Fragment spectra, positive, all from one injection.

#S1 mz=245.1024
84.0813 → 13, 114.0915 → 999 C6H12NO+, 115.0948 → 73, 158.1174 → 221, 159.1209 → 22, 245.1017 → 14 C10H14N4NaO2+ (precursor)
Best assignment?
Ion formula probably C10H14N4NaO2+. This scan alone may not settle the call. RT 1.2 min.

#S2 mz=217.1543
83.0497 → 19, 101.0600 → 17, 111.0443 → 68 C6H7O2+, 114.0915 → 999 C6H12NO+, 115.0948 → 70, 129.0547 → 23
155.0701 → 121, 156.0735 → 13, 158.1175 → 16, 172.9526 → 19, 173.0807 → 92, 193.0970 → 76
194.9434 → 53, 199.0965 → 12, 217.1543 → 291 C10H21N2O3+ (precursor)
Annotation?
Likely formula C10H20N2O3 ([M+H]+, ion C10H21N2O3+). Class: Carboxylic acids and derivatives. RT 1.2 min.

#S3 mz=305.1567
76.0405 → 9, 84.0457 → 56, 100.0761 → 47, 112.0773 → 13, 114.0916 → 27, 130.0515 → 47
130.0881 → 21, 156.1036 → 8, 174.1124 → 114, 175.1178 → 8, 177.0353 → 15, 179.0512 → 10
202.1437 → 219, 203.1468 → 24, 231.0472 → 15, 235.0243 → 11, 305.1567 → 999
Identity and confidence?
Ion formula probably C12H26NaO7+. This scan alone may not settle the call. RT 1.2 min.

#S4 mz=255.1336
89.0602 → 176 C4H9O2+, 90.0632 → 10, 106.0655 → 13, 107.0705 → 166 C4H11O3+, 114.0914 → 18, 121.0761 → 41 C7H9N2+
124.0759 → 18, 134.0475 → 14, 136.0752 → 12, 142.1226 → 24, 149.0709 → 999 C8H9N2O+, 150.0746 → 99
167.0816 → 44 C8H11N2O2+ (loss of C4H8O2), 193.0971 → 343 C10H13N2O2+ (loss of C2H6O2), 194.1006 → 46, 255.1328 → 12 C12H19N2O4+ (precursor)
Annotation?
Tentatively Cc1ccc(NC(=O)OCCOCCO)cc1N or a related isomer (C12H18N2O4, [M+H]+). Class: Benzene and substituted derivatives. RT 1.3 min.
Ranked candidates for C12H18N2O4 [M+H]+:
  Cc1ccc(NC(=O)OCCOCCO)cc1N: 0.39
  Cc1ccc(N)cc1NC(=O)OCCOCCO: 0.21
  Cc1c(N)cccc1NC(=O)OCCOCCO: 0.15
  none of these: 0.25

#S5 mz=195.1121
89.0611 → 69, 114.0916 → 100 C6H12NO+ (loss of C4H3NO), 114.1293 → 40, 132.0808 → 103 C9H10N+ (loss of CH5NO2), 135.0440 → 82 C8H7O2+ (loss of C2H8N2), 149.1073 → 89 C9H13N2+ (loss of CH2O2)
150.0804 → 82, 150.0932 → 86, 151.0884 → 99, 154.9415 → 40, 158.1174 → 48, 159.0916 → 43 C10H11N2+ (loss of 2 H2O)
172.9523 → 230, 177.0685 → 60, 177.1021 → 999 C10H13N2O+ (loss of H2O), 178.1058 → 139, 190.9656 → 93, 195.1160 → 320
Identity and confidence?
Ion formula probably C10H15N2O2+. This ion alone may not settle the call. RT 1.3 min.

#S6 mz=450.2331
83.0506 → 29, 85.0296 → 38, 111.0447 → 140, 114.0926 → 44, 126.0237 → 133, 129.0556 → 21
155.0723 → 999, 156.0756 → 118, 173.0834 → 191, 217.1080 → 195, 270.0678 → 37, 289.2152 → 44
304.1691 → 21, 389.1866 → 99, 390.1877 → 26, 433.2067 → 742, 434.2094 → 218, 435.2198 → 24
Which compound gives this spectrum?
Ion formula C20H36NO10+; adduct and structure open. RT 1.3 min.

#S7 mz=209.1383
89.0602 → 621 C4H9O2+, 90.0635 → 35, 103.0757 → 999 C5H11O2+ (*CCOCCOC), 104.0790 → 61, 121.0859 → 24, 133.0859 → 207 C6H13O3+ (loss of C3H8O2)
147.1016 → 58 C7H15O3+ (*CCOCCOCCOC), 149.0709 → 35, 165.1128 → 24, 187.9164 → 42, 191.0814 → 24, 191.1172 → 25
192.0752 → 44, 193.0970 → 35, 200.9184 → 32, 203.9384 → 64, 205.9272 → 42, 209.1389 → 74 C9H21O5+ (precursor)
Best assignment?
[M+H]+ of C9H20O5, probably COCCOCCOCCOCCO. RT 1.3 min.
Ranked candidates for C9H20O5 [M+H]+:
  COCCOCCOCCOCCO: 0.74
  none of these: 0.26

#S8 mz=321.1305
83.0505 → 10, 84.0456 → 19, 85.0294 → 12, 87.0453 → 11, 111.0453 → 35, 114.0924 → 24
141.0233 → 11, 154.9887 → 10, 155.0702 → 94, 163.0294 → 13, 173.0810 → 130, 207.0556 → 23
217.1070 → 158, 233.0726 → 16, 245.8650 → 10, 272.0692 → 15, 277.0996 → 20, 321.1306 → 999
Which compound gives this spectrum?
Small ions: 114.0924 C6H12NO+, 85.0294 C4H5O2+. RT 1.3 min.

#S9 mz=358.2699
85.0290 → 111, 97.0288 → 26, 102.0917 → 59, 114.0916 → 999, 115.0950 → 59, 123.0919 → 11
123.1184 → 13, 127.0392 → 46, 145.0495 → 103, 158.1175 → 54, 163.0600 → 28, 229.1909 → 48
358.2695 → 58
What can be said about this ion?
Candidate ion formulas, none certain: C18H36N3O4+ (score 0.73, explains 89%). The first would be C18H35N3O4 as [M+H]+. Under C18H36N3O4+: peaks explained: 229.1909 C12H25N2O2+, 158.1175 C8H16NO2+, 145.0495 C6H9O4+, 127.0392 C6H7O3+, 114.0916 C6H12NO+, 102.0917 C5H12NO+, 85.0290 C4H5O2+. RT 1.4 min.

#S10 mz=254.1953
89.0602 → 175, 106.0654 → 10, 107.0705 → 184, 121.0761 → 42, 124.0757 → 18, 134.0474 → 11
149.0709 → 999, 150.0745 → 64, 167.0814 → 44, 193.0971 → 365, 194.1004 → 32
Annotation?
Ion formula probably C11H28NO5+. This scan alone may not settle the call. Some main peaks are unassigned, so the spectrum may be mixed. RT 1.4 min.

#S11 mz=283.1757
89.0602 → 999 C4H9O2+, 90.0645 → 48, 107.0709 → 31, 114.0916 → 129, 133.0859 → 480 C6H13O3+, 134.0893 → 34
152.0567 → 35, 153.0932 → 35, 153.9729 → 22, 158.1196 → 26, 171.9818 → 28, 173.9974 → 116
177.1122 → 94 C8H17O4+, 189.9922 → 63, 245.1856 → 188, 246.1930 → 57, 262.0130 → 139, 283.1768 → 94 C12H27O7+ (precursor)
Annotation?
Tentatively Hexaethylene glycol, OCCOCCOCCOCCOCCOCCO or a related isomer (C12H26O7, [M+H]+). RT 1.4 min.
Ranked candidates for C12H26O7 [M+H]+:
  Hexaethylene glycol, OCCOCCOCCOCCOCCOCCO: 0.41
  none of these: 0.59

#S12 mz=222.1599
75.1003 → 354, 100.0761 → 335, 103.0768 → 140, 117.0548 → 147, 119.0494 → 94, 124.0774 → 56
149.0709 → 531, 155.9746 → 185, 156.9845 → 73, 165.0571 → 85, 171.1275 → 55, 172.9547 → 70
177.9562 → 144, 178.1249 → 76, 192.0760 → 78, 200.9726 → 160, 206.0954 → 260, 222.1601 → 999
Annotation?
Likely formula C12H19N3O ([M+H]+, ion C12H20N3O+). RT 1.4 min.

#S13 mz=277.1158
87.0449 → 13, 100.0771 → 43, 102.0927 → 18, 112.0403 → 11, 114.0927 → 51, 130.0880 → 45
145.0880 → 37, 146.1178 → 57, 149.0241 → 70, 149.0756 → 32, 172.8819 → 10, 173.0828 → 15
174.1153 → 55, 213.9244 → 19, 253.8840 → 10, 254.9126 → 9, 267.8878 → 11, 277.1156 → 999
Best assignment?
Ion formula C12H18N2NaO4+; adduct and structure open. This ion alone may not settle the call. RT 1.4 min.

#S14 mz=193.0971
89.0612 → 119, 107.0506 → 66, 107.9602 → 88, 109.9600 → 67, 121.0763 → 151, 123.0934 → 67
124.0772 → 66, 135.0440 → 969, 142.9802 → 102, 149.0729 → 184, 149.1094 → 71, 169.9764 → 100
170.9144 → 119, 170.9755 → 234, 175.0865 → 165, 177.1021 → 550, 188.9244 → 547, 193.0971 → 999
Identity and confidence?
Ion formula probably C10H13N2O2+. The call may need more than this one scan. RT 1.4 min.

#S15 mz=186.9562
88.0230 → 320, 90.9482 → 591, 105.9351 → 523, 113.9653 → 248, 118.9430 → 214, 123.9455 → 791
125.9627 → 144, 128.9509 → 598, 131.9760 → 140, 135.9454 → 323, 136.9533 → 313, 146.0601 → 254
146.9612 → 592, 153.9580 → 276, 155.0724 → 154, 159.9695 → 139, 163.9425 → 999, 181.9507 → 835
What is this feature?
Reads as inorganic or metal-containing ion. RT 1.4 min.

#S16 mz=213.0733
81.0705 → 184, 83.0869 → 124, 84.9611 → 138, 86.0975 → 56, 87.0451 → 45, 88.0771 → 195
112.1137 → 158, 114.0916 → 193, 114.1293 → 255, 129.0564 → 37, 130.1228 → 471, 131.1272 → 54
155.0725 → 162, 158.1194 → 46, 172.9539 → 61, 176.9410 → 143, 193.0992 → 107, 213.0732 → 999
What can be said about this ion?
Small ions: 87.0451 C4H7O2+, 81.0705 C6H9+. RT 1.5 min.

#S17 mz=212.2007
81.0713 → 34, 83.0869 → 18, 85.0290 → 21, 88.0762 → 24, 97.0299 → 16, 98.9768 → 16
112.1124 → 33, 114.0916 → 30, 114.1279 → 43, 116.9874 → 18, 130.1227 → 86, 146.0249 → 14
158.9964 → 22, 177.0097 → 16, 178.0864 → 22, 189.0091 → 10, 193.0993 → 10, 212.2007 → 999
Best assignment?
Likely formula C13H25NO ([M+H]+, ion C13H26NO+). RT 1.5 min.

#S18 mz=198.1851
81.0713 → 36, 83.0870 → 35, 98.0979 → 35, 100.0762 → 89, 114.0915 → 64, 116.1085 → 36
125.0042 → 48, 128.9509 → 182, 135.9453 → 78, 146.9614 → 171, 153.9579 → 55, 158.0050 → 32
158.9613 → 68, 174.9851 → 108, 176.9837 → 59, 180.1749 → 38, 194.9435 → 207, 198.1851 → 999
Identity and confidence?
Ion formula probably C12H24NO+. This scan alone may not settle the call. RT 1.5 min.

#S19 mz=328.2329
89.0602 → 743 C4H9O2+, 114.0917 → 312, 133.0861 → 604 C6H13O3+, 134.0905 → 35, 152.0875 → 26, 158.1198 → 118
177.1120 → 223 C8H17O4+, 178.8912 → 28, 195.1251 → 29, 215.1787 → 117, 239.1532 → 39, 283.1466 → 72
283.1746 → 999 C12H27O7+ (loss of C2H7N), 284.1837 → 185, 307.8236 → 28, 328.2354 → 53 C14H34NO7+ (precursor)
What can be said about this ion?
Ion formula probably C14H34NO7+. Class: Organooxygen compounds. RT 1.5 min.

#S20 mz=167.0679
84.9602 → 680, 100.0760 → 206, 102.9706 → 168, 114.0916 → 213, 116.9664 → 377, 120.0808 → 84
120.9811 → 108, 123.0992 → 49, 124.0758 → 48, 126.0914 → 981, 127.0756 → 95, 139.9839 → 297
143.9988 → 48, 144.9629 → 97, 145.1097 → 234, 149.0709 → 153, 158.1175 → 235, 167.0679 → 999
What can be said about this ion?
Small ions: 100.0760 C5H10NO+. RT 1.6 min.

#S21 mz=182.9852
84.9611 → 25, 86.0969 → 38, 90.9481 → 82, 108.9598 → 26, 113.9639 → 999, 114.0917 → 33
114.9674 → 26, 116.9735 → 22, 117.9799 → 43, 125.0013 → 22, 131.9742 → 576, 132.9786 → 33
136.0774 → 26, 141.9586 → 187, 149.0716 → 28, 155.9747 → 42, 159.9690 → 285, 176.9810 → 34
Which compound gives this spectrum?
Reads as inorganic or metal-containing ion. RT 1.6 min.

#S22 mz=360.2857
85.0290 → 53 C4H5O2+, 97.0290 → 14, 100.1123 → 15, 112.0760 → 24, 114.0916 → 999 C6H12NO+, 115.0950 → 95
118.0864 → 20, 127.0391 → 25, 145.0495 → 44 C6H9O4+, 158.1176 → 111 C8H16NO2+, 159.1209 → 13, 163.0601 → 10
229.1910 → 131 C12H25N2O2+, 230.1945 → 22, 360.2852 → 146 C18H38N3O4+ (precursor)
What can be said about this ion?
Ion formula probably C18H38N3O4+. RT 1.7 min.

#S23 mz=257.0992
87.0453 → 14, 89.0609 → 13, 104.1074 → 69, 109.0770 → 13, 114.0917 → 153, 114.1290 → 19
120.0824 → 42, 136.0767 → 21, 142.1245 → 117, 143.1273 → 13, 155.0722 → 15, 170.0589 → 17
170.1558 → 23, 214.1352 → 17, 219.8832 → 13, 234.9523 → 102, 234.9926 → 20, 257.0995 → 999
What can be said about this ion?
Small ions: 89.0609 C4H9O2+. RT 1.7 min.

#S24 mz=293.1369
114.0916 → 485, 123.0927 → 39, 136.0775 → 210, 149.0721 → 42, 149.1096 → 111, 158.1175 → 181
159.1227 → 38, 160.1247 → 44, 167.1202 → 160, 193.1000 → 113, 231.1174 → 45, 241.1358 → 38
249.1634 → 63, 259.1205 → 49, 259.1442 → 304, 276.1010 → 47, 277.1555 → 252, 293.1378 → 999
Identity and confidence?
Ion formula probably C15H18N4NaO+. This ion alone may not settle the call. RT 1.7 min.

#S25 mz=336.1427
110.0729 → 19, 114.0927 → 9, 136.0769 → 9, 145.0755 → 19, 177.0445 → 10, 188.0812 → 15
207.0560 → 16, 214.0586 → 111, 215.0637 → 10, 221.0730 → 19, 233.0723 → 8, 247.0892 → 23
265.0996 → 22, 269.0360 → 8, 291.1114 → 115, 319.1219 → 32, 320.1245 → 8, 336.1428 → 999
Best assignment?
Ion formula probably C16H19N5NaO2+. This scan alone may not settle the call. RT 1.7 min.

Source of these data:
Sample origin: Homo sapiens
Acquired on: Q Exactive
Preparation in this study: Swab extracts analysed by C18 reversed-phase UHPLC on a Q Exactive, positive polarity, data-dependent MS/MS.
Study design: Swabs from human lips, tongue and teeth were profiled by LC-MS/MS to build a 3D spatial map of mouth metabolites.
Method: C18 RP-UHPLC, Q Exactive, positive mode
Material: mouth swab
Study: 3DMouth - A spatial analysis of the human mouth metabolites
Tags: Human, Swab, Mouth, Teeth
